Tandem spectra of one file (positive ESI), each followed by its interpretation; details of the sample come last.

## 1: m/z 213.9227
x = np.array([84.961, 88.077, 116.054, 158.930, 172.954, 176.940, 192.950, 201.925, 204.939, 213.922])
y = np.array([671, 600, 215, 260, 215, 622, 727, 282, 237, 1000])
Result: Reads as inorganic or metal-containing ion. Confidence 0.80. Observed at 8.4 min.

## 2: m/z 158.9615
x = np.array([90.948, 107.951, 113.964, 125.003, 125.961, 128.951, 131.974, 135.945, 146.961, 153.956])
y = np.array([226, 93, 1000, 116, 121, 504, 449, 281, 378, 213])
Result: Reads as inorganic or metal-containing ion. Confidence 0.80. Observed at 8.4 min.

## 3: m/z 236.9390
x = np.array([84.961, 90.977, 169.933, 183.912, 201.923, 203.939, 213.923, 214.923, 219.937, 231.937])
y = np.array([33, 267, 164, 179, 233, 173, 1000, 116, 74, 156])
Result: Reads as inorganic or metal-containing ion. Confidence 0.80. Observed at 8.4 min.

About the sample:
Species: Homo sapiens
MS platform: Q Exactive
Preparation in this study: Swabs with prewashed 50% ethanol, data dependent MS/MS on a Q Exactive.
Extract: 50% ethanol swab
Material: skin or object surface swab
Data set: MS Group 4 Person 4.1 through 4.4
